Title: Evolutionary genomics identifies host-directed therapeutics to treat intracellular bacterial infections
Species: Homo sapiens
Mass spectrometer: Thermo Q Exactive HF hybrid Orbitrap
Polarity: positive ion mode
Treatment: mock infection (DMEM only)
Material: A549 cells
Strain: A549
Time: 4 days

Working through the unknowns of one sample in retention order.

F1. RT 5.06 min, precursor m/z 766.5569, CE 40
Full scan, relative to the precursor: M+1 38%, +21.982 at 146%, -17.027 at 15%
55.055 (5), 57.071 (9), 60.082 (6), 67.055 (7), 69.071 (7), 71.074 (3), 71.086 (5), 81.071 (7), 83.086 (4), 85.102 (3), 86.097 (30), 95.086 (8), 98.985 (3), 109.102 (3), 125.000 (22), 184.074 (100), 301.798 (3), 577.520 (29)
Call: Small ions: 95.086 C7H11+, 86.097 C5H12N+, 81.071 C6H9+, 71.086 C5H11+, 69.071 C5H9+, 67.055 C5H7+, 60.082 C3H10N+, 57.071 C4H9+. No formula scored well. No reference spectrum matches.

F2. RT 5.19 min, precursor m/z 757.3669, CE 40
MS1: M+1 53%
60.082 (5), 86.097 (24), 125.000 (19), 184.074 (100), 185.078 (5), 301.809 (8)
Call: Small ions: 86.097 C5H12N+. Candidate ion formulas, none certain: C41H54N2NaO10+ (68% of fragment height). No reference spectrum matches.

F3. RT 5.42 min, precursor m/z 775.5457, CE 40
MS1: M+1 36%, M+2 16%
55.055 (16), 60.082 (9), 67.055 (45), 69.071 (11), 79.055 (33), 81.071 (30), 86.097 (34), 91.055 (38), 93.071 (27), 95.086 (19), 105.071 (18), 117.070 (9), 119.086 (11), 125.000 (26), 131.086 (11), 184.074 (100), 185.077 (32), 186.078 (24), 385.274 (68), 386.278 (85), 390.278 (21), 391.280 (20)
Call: C45H77NO7P+; most likely C45H76NO7P as [M+H]+. No structure assigned. Likely class: Glycerophospholipids. What was isolated is the M+1 isotope of that ion. Estimated probability 0.83.

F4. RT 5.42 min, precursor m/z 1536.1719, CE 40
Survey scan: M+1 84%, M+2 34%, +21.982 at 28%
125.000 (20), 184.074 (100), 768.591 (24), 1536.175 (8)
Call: Probably PC O-36:4, C44H82NO7P, as [2M+H]+. Another ion of the same compound would help confirm this. Estimated probability 0.88.
Peak assignments: 125.000: C2H6O4P+; 184.074: C5H15NO4P+; 1536.175: C88H165N2O14P2+ (precursor)

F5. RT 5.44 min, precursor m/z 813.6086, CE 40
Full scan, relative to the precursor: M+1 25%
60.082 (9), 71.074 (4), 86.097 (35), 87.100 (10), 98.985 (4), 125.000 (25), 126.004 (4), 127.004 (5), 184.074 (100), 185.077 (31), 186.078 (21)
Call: Small ions: 86.097 C5H12N+, 60.082 C3H10N+. No formula scored well. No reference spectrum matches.

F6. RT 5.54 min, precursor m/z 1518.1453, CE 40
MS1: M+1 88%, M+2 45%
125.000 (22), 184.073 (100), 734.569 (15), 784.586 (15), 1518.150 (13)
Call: A weak lead: PC 33:0, C41H82NO8P, [2M+Na]+. Another ion of the same compound would help confirm this. Estimated probability 0.65.
Peak assignments: 184.073: C9H12O4+•; 1518.150: C82H164N2NaO16P2+ (precursor)

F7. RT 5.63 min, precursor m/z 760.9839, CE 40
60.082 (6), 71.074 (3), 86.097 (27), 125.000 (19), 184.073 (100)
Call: Small ions: 86.097 C5H12N+, 60.082 C3H10N+. No formula scored well. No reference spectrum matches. The spectrum may be mixed.

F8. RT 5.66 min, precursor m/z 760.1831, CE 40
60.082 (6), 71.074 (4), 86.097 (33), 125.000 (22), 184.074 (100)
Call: Small ions: 86.097 C5H12N+, 60.082 C3H10N+. No formula scored well. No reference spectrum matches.
